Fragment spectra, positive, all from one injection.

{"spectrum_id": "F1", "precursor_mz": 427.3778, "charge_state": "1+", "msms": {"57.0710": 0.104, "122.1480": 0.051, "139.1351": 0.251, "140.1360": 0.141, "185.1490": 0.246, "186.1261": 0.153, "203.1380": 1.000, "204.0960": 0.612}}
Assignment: Composition C26H51O4+; not identified further. A better scan would help confirm this. Much of the strong signal is not assigned to this ion. Retention 1245 s.

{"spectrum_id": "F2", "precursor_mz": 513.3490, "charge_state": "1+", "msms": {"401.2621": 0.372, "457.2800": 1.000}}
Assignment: Best ion formula, uncertain: C32H50O3P+. A better scan would help confirm this. Retention 1246 s.

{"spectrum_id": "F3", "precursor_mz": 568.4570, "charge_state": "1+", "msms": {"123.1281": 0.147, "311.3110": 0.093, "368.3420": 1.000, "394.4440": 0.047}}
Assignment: Best ion formula, uncertain: C33H62NO6+. A better scan would help confirm this. Much of the strong signal is not assigned to this ion. Retention 1246 s.

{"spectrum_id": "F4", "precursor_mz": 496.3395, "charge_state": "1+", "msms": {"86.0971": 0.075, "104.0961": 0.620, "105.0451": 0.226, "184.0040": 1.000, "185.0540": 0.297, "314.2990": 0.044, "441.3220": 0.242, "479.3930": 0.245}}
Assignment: Best ion formula, uncertain: C24H51NO7P+. A better scan would help confirm this. Retention 1246 s.

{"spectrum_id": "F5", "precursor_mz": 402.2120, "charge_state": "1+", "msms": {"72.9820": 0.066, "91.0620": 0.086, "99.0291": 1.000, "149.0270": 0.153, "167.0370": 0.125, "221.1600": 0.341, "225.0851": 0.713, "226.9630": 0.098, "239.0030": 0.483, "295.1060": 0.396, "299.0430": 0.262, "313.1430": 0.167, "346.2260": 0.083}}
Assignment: Reads as siloxane background ion. A better scan would help confirm this. (p = 0.93). Retention 1246 s.

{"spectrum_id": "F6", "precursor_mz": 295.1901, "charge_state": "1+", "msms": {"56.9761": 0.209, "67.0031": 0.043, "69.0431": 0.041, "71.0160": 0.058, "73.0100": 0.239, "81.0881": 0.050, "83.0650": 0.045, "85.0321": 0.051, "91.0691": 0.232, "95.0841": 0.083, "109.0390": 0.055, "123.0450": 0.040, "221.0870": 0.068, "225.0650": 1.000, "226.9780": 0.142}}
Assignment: Best ion formula, uncertain: C17H27O4+. This ion alone may not settle the call. Much of the strong signal is not assigned to this ion. Retention 1246 s.

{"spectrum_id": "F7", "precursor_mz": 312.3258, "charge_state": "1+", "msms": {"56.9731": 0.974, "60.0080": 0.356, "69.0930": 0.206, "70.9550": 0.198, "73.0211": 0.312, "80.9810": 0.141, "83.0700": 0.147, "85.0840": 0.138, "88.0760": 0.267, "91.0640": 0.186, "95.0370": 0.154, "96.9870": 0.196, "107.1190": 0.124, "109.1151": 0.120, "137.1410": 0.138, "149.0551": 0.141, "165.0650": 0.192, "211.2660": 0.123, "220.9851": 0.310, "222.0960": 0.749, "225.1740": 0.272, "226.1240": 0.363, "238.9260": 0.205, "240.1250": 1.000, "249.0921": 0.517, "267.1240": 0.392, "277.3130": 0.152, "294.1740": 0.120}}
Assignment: No formula scored well. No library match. Retention 1246 s.

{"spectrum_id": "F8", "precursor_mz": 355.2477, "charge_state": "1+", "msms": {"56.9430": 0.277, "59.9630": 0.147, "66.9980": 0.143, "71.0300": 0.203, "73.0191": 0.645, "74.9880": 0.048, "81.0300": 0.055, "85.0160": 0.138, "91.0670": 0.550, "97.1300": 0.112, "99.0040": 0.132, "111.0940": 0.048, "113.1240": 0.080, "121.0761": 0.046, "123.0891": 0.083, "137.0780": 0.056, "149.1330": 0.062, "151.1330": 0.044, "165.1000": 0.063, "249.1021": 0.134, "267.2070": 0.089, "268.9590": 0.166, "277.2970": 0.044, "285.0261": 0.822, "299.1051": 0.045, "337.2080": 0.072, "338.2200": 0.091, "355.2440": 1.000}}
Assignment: Precursor loses NH3 to 338.2200. No formula scored well. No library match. Retention 1246 s.

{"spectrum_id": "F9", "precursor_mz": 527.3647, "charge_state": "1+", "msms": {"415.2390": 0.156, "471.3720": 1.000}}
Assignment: Ion C33H52O3P+, likely [M+H]+ of C33H51O3P; structure open. Class: Benzene and substituted derivatives. A better scan would help confirm this. (p = 0.75). Retention 1246 s.
Possible structures for C33H51O3P [M+H]+ (probability): CC(C)(C)OP1Oc2c(cc(C(C)(C)C)cc2C(C)(C)C)Cc2cc(C(C)(C)C)cc(C(C)(C)C)c2O1 (0.09); CCCCOP1Oc2c(cc(C(C)(C)C)cc2C(C)(C)C)Cc2cc(C(C)(C)C)cc(C(C)(C)C)c2O1 (in silico) (0.07); CC(C)COP1Oc2c(cc(C(C)(C)C)cc2C(C)(C)C)Cc2cc(C(C)(C)C)cc(C(C)(C)C)c2O1 (0.05); CCC(C)OP1Oc2c(cc(C(C)(C)C)cc2C(C)(C)C)Cc2cc(C(C)(C)C)cc(C(C)(C)C)c2O1 (0.03); not listed (0.76)
Peak formulas, by exact mass: 415.2390 = C25H36O3P+

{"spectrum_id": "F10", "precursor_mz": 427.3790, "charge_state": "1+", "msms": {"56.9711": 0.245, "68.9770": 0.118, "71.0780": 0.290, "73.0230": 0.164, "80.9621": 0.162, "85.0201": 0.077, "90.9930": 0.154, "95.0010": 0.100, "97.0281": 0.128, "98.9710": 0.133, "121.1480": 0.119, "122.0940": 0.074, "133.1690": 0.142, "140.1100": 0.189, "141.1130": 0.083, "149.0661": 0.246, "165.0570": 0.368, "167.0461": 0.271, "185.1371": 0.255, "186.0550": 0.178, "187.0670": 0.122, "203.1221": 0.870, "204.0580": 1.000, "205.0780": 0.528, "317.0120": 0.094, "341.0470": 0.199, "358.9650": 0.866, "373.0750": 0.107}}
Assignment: Best ion formula, uncertain: C26H51O4+. A better scan would help confirm this. Much of the strong signal is not assigned to this ion. Retention 1247 s.

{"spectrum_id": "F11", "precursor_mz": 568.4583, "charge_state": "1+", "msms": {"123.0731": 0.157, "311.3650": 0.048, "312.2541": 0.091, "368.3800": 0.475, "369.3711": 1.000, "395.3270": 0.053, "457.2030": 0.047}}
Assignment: Best ion formula, uncertain: C33H62NO6+. A better scan would help confirm this. (p = 0.81). Retention 1247 s.
Peak formulas, by exact mass: 369.3711 = C24H49O2+

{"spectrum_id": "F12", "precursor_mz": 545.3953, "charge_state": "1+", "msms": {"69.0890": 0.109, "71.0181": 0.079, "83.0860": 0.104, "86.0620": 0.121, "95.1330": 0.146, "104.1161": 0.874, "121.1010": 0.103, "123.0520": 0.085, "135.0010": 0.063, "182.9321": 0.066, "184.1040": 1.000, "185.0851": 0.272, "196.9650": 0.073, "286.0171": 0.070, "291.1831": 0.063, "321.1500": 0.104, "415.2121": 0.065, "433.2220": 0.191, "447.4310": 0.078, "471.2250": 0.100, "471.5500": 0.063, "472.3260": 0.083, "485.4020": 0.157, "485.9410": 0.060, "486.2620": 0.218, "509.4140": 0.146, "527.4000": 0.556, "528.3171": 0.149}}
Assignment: No formula scored well. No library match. Retention 1247 s.

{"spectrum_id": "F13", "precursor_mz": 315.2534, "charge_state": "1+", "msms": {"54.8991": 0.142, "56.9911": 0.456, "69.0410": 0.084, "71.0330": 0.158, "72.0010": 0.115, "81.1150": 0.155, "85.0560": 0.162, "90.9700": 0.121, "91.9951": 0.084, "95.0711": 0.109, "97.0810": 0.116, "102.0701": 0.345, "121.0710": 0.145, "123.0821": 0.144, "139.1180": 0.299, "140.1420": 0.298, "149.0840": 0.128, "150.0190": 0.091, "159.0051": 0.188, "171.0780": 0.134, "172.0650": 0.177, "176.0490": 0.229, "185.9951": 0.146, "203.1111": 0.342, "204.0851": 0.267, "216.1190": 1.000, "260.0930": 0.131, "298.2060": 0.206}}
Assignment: Best ion formula, uncertain: C18H35O4+. A better scan would help confirm this. Much of the strong signal is not assigned to this ion. Retention 1247 s.

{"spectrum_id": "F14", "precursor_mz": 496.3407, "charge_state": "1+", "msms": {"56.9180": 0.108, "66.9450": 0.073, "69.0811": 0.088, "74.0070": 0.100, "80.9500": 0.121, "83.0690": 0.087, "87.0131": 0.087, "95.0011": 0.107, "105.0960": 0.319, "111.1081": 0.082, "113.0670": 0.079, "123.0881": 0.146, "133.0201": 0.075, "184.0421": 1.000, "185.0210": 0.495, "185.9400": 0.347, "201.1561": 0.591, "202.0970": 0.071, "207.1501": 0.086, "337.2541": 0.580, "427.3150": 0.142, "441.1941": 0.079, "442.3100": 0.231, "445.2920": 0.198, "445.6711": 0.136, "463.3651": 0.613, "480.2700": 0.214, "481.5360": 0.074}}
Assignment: Best ion formula, uncertain: C24H51NO7P+. A better scan would help confirm this. Much of the strong signal is not assigned to this ion. Retention 1247 s.

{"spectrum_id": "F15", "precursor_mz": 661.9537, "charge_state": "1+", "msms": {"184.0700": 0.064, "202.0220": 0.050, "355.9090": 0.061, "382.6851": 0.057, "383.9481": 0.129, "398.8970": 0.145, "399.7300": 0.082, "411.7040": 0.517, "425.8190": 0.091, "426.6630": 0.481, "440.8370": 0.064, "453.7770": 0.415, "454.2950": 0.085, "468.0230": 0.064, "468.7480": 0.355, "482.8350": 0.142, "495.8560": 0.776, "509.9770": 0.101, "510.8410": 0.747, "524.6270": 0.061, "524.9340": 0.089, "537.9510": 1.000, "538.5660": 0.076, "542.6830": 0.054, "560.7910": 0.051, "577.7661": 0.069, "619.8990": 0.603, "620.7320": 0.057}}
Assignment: Reads as inorganic or metal-containing ion. (p = 0.65). Retention 1248 s.

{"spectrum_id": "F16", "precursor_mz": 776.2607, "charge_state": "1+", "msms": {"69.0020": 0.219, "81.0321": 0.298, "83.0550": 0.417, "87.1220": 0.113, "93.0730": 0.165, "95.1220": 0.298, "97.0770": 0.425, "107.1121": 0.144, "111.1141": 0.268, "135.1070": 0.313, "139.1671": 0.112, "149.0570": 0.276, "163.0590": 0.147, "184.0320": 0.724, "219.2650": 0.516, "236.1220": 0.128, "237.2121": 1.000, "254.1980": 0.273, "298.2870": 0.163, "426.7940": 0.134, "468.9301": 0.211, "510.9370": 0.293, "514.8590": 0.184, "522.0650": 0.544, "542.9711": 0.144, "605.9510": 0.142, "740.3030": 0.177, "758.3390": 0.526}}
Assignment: Best ion formula, uncertain: C33H46NO20+. A better scan would help confirm this. Much of the strong signal is not assigned to this ion. Retention 1248 s.

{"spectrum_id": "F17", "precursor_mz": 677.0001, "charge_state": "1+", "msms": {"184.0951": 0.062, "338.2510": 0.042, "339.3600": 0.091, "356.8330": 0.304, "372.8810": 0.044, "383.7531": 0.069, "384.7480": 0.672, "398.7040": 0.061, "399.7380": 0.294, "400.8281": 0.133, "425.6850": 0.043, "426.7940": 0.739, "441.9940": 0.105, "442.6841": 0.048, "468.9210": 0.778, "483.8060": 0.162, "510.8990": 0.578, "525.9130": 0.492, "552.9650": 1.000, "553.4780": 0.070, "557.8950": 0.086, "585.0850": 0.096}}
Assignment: Reads as inorganic or metal-containing ion. (p = 0.65). Retention 1248 s.

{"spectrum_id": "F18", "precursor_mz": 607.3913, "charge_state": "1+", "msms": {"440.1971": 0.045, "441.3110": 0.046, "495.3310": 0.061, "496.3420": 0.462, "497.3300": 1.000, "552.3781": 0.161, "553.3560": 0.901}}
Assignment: Ion C38H56O4P+, likely [M+H]+ of C38H55O4P; structure open. A better scan would help confirm this. (p = 0.82). Retention 1248 s.
Possible structures for C38H55O4P [M+H]+ (probability): CC(C)(C)c1ccc(OP(=O)(Oc2ccc(C(C)(C)C)cc2C(C)(C)C)Oc2ccc(C(C)(C)C)cc2C(C)(C)C)cc1 (in silico) (0.13); (2-tert-butylphenyl) bis(2,4-ditert-butylphenyl) phosphate, CC(C)(C)c1ccc(OP(=O)(Oc2ccccc2C(C)(C)C)Oc2ccc(C(C)(C)C)cc2C(C)(C)C)c(C(C)(C)C)c1 (0.03); not listed (0.84)
Peak formulas, by exact mass: 441.3110 = C25H46O4P+

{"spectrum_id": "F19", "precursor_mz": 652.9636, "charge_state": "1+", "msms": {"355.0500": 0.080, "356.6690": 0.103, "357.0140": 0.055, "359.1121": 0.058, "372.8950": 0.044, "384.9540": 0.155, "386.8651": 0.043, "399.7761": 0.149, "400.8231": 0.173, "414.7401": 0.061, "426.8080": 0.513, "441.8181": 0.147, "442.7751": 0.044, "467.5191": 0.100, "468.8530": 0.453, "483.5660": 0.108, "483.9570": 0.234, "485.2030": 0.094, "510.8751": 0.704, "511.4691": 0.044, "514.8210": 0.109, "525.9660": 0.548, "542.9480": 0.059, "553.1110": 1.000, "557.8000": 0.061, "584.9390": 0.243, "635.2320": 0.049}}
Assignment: Reads as inorganic or metal-containing ion. (p = 0.65). Retention 1248 s.

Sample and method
Species: Homo sapiens
Instrument: Orbitrap Eclipse
This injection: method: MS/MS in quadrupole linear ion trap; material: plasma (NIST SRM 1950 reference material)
Dataset: Maximizing MS/MS Acquisition for Lipidomics Using Capillary Separation and Orbitrap Tribrid Mass Spectrometer
Keywords: lipidomics, nanoLC, tribrid instrument
